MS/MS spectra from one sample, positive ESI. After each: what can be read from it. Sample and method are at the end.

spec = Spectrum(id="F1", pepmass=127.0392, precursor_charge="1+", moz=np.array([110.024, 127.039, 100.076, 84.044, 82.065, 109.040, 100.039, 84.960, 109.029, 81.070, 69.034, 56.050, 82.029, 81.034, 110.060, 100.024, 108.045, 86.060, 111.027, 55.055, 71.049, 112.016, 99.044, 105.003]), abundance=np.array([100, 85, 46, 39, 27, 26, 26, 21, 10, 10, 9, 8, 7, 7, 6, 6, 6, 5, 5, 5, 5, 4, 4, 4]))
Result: Composition C6H7O3+; not identified further. This scan alone may not settle the call. RT = 30 s

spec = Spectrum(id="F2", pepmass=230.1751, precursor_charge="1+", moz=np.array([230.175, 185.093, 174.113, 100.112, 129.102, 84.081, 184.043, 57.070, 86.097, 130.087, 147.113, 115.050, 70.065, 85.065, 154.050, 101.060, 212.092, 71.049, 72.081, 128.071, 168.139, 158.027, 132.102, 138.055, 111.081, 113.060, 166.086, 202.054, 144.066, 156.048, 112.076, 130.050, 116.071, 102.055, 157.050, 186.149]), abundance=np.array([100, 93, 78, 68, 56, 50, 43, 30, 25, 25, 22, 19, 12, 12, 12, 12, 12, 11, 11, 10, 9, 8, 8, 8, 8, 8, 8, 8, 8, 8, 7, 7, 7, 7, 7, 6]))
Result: Tentative composition C12H24NO3+. This ion alone may not settle the call. Confidence 0.76. RT = 35 s.
Peak assignments: m/z 57.070 C4H9+ | m/z 70.065 C4H8N+ | m/z 71.049 C4H7O+ | m/z 72.081 C4H10N+ | m/z 84.081 C5H10N+ | m/z 85.065 C5H9O+ | m/z 86.097 C5H12N+ | m/z 100.112 C6H14N+ | m/z 101.060 C5H9O2+ | m/z 102.055 C4H8NO2+ | m/z 111.081 C7H11O+ | m/z 112.076 C6H10NO+ | m/z 113.060 C6H9O2+ | m/z 116.071 C5H10NO2+ | m/z 128.071 C6H10NO2+ | m/z 130.050 C5H8NO3+ | m/z 130.087 C6H12NO2+ | m/z 132.102 C6H14NO2+ | m/z 144.066 C6H10NO3+ | m/z 168.139 C10H18NO+ | m/z 174.113 C8H16NO3+ | m/z 186.149 C10H20NO2+ | m/z 230.175 precursor

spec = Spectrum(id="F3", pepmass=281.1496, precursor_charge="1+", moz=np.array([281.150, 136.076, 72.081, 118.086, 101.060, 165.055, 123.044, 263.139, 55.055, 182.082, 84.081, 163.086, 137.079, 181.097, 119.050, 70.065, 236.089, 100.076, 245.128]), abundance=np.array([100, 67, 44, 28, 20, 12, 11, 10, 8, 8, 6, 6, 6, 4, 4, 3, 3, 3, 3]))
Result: Likely Tyrosyl-Valine, CC(C)C(NC(=O)C(N)Cc1ccc(O)cc1)C(=O)O or a close isomer (C14H20N2O4, [M+H]+). Likely class: Carboxylic acids and derivatives. Confidence 0.79. RT = 36 s.
Peak assignments: m/z 55.055 C4H7+ | m/z 70.065 C4H8N+ | m/z 72.081 C4H10N+ | m/z 84.081 C5H10N+ | m/z 100.076 C5H10NO+ | m/z 101.060 C5H9O2+ | m/z 118.086 C5H12NO2+ | m/z 119.050 C8H7O+ | m/z 123.044 C7H7O2+ | m/z 136.076 C8H10NO+ | m/z 163.086 C9H11N2O+ | m/z 165.055 C9H9O3+ | m/z 181.097 C9H13N2O2+ | m/z 182.082 C9H12NO3+ | m/z 245.128 C14H17N2O2+ | m/z 263.139 C14H19N2O3+ | m/z 281.150 precursor
Structure candidates for C14H20N2O4 [M+H]+, most likely first: Tyrosyl-Valine, CC(C)C(NC(=O)C(N)Cc1ccc(O)cc1)C(=O)O, p=0.43 | none of these, p=0.57

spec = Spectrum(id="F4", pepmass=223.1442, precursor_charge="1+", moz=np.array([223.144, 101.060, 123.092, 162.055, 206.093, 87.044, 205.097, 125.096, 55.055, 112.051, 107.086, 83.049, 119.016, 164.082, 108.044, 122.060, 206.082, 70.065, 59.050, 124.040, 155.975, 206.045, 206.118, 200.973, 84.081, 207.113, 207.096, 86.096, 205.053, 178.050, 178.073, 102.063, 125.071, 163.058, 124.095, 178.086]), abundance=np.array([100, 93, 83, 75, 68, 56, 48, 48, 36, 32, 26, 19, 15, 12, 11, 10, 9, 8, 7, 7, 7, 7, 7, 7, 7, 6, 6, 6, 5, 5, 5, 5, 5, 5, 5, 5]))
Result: Tentative composition C12H19N2O2+. Confidence 0.77. RT = 29 s.
Peak assignments: m/z 55.055 C4H7+ | m/z 59.050 C3H7O+ | m/z 70.065 C4H8N+ | m/z 83.049 C5H7O+ | m/z 84.081 C5H10N+ | m/z 86.096 C5H12N+ | m/z 87.044 C4H7O2+ | m/z 101.060 C5H9O2+ | m/z 107.086 C8H11+ | m/z 108.044 C6H6NO+ | m/z 122.060 C7H8NO+ | m/z 123.092 C7H11N2+ | m/z 124.040 C6H6NO2+ | m/z 125.071 C6H9N2O+ | m/z 125.096 C8H13O+ | m/z 178.086 C10H12NO2+ | m/z 206.118 C12H16NO2+ | m/z 207.113 C11H15N2O2+ | m/z 223.144 precursor

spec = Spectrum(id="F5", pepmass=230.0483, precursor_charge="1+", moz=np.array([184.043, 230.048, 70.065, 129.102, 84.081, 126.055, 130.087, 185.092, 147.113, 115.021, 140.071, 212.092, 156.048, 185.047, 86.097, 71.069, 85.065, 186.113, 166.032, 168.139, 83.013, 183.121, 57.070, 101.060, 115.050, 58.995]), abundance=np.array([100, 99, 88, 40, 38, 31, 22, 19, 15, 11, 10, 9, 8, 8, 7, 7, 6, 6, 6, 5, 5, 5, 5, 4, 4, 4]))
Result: Ion C9H12NO4S+, likely [M+H]+ of C9H11NO4S; structure open. Likely class: Carboxylic acids and derivatives. Confidence 0.76. RT = 38 s.
Peak assignments: m/z 57.070 C4H9+ | m/z 58.995 C2H3S+ | m/z 70.065 C4H8N+ | m/z 83.013 C4H3O2+ | m/z 84.081 C5H10N+ | m/z 85.065 C5H9O+ | m/z 101.060 C5H9O2+ | m/z 115.021 C5H7OS+ | m/z 126.055 C6H8NO2+ | m/z 130.087 C6H12NO2+ | m/z 140.071 C7H10NO2+ | m/z 156.048 C7H10NOS+ | m/z 166.032 C8H8NOS+ | m/z 184.043 C8H10NO2S+ | m/z 230.048 precursor
Structure candidates for C9H11NO4S [M+H]+, most likely first: CC1=C(C)C(=O)N(C(CS)C(=O)O)C1=O (in silico), p=0.07 | CC1=C(O)C(=O)C2(C)SCC(C(=O)O)N12, p=0.05 | none of these, p=0.88

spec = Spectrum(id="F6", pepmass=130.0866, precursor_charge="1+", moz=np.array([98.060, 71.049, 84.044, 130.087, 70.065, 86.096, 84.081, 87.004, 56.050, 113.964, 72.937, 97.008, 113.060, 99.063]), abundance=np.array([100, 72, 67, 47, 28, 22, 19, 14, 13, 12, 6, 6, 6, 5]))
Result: Ion C6H12NO2+, likely [M+H]+ of C6H11NO2; structure open. Confidence 0.74. RT = 37 s.
Peak assignments: m/z 56.050 C3H6N+ | m/z 70.065 C4H8N+ | m/z 71.049 C4H7O+ | m/z 84.044 C4H6NO+ | m/z 84.081 C5H10N+ | m/z 86.096 C5H12N+ | m/z 98.060 C5H8NO+ | m/z 113.060 C6H9O2+ | m/z 130.087 precursor

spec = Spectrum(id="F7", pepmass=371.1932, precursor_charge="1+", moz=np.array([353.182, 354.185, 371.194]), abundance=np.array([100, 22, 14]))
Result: Precursor loses H2O to 353.182. Ranked ion formulas (unconfirmed): C16H27N4O6+, score 0.39. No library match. RT = 35 s

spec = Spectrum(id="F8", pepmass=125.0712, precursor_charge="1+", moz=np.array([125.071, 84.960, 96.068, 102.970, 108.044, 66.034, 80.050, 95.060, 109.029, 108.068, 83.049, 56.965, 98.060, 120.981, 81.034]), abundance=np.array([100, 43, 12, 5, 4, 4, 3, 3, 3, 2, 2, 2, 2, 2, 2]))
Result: Ion C6H9N2O+, likely [M+H]+ of C6H8N2O; structure open. RT = 33 s

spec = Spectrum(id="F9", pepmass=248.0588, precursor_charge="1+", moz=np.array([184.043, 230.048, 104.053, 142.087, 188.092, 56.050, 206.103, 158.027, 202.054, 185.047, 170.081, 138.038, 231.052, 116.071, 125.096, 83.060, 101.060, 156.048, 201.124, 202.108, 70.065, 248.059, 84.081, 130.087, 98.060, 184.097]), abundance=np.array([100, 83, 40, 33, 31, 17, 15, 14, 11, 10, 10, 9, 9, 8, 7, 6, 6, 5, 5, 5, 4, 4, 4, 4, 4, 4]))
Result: Tentatively CSCCC(NC(=O)C=CC(=O)O)C(=O)O or a related isomer (C9H13NO5S, [M+H]+). Likely class: Carboxylic acids and derivatives. Confidence 0.50. RT = 38 s.
Peak assignments: m/z 56.050 C3H6N+ | m/z 70.065 C4H8N+ | m/z 84.081 C5H10N+ | m/z 98.060 C5H8NO+ | m/z 101.060 C5H9O2+ | m/z 104.053 C4H10NS+ | m/z 116.071 C5H10NO2+ | m/z 125.096 C8H13O+ | m/z 130.087 C6H12NO2+ | m/z 138.038 C7H8NS+ | m/z 142.087 C7H12NO2+ | m/z 156.048 C7H10NOS+ | m/z 158.027 C6H8NO2S+ | m/z 170.081 C8H12NO3+ | m/z 184.043 C8H10NO2S+ | m/z 184.097 C9H14NO3+ | m/z 188.092 C8H14NO4+ | m/z 202.054 C8H12NO3S+ | m/z 230.048 C9H12NO4S+ | m/z 248.059 precursor
Structure candidates for C9H13NO5S [M+H]+, most likely first: CSCCC(NC(=O)C=CC(=O)O)C(=O)O, p=0.35 | none of these, p=0.65

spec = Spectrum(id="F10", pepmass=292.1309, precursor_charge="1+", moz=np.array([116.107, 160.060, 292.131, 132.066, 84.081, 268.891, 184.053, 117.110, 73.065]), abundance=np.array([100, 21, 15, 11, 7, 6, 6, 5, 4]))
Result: By mass alone: 132.066 C5H10NO3+, 116.107 C6H14NO+, 84.081 C5H10N+. Ranked ion formulas (unconfirmed): C12H23NO5P+, score 0.46. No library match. RT = 29 s

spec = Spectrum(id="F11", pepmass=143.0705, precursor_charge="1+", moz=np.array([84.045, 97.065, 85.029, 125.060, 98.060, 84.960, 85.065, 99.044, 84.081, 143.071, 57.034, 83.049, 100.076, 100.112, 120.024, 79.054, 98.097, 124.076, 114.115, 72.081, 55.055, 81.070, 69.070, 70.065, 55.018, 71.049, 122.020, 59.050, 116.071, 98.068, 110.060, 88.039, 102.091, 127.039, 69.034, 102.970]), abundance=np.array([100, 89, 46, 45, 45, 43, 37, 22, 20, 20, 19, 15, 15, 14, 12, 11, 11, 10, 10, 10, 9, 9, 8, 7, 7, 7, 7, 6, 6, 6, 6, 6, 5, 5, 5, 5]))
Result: Precursor loses H2O to 125.060, CH2O2 to 97.065, C2H4O2 to 83.049, CH2O2 + H2O to 79.054. By mass alone: 127.039 C6H7O3+, 125.060 C7H9O2+, 99.044 C5H7O2+, 98.060 C5H8NO+, 97.065 C6H9O+, 88.039 C3H6NO2+, 85.065 C5H9O+, 85.029 C4H5O2+, 84.045 C4H6NO+, 83.049 C5H7O+, 81.070 C6H9+, 79.054 C6H7+, 71.049 C4H7O+, 70.065 C4H8N+, 69.070 C5H9+, 59.050 C3H7O+, 57.034 C3H5O+, 55.055 C4H7+, 55.018 C3H3O+. No formula scored well. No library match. RT = 31 s

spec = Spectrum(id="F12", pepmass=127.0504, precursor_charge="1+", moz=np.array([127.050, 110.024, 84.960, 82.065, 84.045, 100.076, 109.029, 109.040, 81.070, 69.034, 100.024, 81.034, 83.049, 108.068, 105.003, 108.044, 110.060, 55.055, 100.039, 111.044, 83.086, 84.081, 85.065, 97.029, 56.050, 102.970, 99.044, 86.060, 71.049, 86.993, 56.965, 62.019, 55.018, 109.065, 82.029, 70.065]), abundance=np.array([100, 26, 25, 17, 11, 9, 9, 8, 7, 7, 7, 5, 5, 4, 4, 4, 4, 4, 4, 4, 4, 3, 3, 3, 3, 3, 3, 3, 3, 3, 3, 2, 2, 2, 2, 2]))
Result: Tentatively Thymine, Cc1cnc(O)nc1O (C5H6N2O2, [M+H]+). RT = 32 s

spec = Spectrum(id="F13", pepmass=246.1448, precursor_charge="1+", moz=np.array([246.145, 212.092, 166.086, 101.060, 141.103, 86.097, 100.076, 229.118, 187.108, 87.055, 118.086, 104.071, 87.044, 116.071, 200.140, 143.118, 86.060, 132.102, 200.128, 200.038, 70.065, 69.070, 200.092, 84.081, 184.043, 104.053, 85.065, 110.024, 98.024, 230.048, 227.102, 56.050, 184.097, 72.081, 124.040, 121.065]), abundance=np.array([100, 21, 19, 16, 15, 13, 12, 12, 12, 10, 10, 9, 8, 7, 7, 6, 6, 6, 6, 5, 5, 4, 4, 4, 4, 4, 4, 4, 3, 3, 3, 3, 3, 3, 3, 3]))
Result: Ion C10H20N3O4+, likely [M+H]+ of C10H19N3O4; structure open. Likely class: Carboxylic acids and derivatives. Confidence 0.98. RT = 33 s.
Peak assignments: m/z 56.050 C3H6N+ | m/z 69.070 C5H9+ | m/z 70.065 C4H8N+ | m/z 72.081 C4H10N+ | m/z 84.081 C5H10N+ | m/z 85.065 C5H9O+ | m/z 86.060 C4H8NO+ | m/z 86.097 C5H12N+ | m/z 87.044 C4H7O2+ | m/z 87.055 C3H7N2O+ | m/z 98.024 C4H4NO2+ | m/z 100.076 C5H10NO+ | m/z 101.060 C5H9O2+ | m/z 104.071 C4H10NO2+ | m/z 110.024 C5H4NO2+ | m/z 116.071 C5H10NO2+ | m/z 118.086 C5H12NO2+ | m/z 121.065 C8H9O+ | m/z 124.040 C6H6NO2+ | m/z 132.102 C6H14NO2+ | m/z 141.103 C7H13N2O+ | m/z 143.118 C7H15N2O+ | m/z 166.086 C9H12NO2+ | m/z 184.097 C9H14NO3+ | m/z 187.108 C8H15N2O3+ | m/z 200.092 C9H14NO4+ | m/z 200.140 C9H18N3O2+ | m/z 229.118 C10H17N2O4+ | m/z 246.145 precursor
Structure candidates for C10H19N3O4 [M+H]+, most likely first: Asparaginyl-Isoleucine, CCC(C)C(NC(=O)C(N)CC(N)=O)C(=O)O, p=0.06 | Asn-Leu, CC(C)CC(NC(=O)C(N)CC(N)=O)C(=O)O, p=0.05 | none of these, p=0.89

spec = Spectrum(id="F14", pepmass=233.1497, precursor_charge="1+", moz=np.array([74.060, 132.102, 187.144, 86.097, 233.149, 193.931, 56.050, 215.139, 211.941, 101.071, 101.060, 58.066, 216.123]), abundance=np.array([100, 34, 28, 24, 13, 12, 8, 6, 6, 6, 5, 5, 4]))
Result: Ion C10H21N2O4+, likely [M+H]+ of C10H20N2O4; structure open. Likely class: Carboxylic acids and derivatives. Confidence 0.95. RT = 34 s.
Peak assignments: m/z 56.050 C3H6N+ | m/z 58.066 C3H8N+ | m/z 74.060 C3H8NO+ | m/z 86.097 C5H12N+ | m/z 101.060 C5H9O2+ | m/z 101.071 C4H9N2O+ | m/z 132.102 C6H14NO2+ | m/z 187.144 C9H19N2O2+ | m/z 215.139 C10H19N2O3+ | m/z 216.123 C10H18NO4+ | m/z 233.149 precursor
Structure candidates for C10H20N2O4 [M+H]+, most likely first: Threonylleucine, CC(C)CC(NC(=O)C(N)C(C)O)C(=O)O, p=0.30 | Thr-Ile, CCC(C)C(NC(=O)C(N)C(C)O)C(=O)O, p=0.10 | none of these, p=0.60

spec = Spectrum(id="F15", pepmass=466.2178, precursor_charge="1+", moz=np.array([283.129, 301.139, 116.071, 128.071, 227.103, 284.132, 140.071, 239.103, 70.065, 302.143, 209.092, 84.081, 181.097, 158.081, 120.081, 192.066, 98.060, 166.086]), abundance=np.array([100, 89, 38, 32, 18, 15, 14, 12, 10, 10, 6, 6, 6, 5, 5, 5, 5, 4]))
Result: By mass alone: 158.081 C7H12NO3+, 140.071 C7H10NO2+, 128.071 C6H10NO2+, 120.081 C8H10N+, 116.071 C5H10NO2+, 84.081 C5H10N+, 70.065 C4H8N+. No formula scored well. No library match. RT = 32 s

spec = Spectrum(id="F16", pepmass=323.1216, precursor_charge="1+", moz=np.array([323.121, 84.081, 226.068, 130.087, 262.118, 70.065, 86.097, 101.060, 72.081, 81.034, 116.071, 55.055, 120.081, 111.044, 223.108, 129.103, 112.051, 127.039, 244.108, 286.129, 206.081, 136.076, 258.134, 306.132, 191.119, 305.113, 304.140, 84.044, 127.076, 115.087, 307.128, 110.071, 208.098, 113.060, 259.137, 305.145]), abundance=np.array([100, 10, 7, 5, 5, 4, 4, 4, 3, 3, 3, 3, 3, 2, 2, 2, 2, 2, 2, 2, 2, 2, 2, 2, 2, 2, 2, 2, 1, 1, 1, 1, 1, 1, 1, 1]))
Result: Tentative composition C13H20N2NaO6+. This ion alone may not settle the call. Confidence 0.68. RT = 36 s.
Peak assignments: m/z 55.055 C4H7+ | m/z 70.065 C4H8N+ | m/z 72.081 C4H10N+ | m/z 81.034 C5H5O+ | m/z 84.044 C4H6NO+ | m/z 84.081 C5H10N+ | m/z 86.097 C5H12N+ | m/z 101.060 C5H9O2+ | m/z 111.044 C6H7O2+ | m/z 113.060 C6H9O2+ | m/z 115.087 C5H11N2O+ | m/z 116.071 C5H10NO2+ | m/z 120.081 C8H10N+ | m/z 127.039 C6H7O3+ | m/z 127.076 C7H11O2+ | m/z 129.103 C6H13N2O+ | m/z 130.087 C6H12NO2+ | m/z 136.076 C8H10NO+ | m/z 191.119 C11H15N2O+ | m/z 206.081 C11H12NO3+ | m/z 208.098 C11H14NO3+ | m/z 223.108 C11H15N2O3+ | m/z 226.068 C8H13NNaO5+ | m/z 258.134 C12H20NO5+ | m/z 286.129 C13H20NO6+ | m/z 323.121 precursor
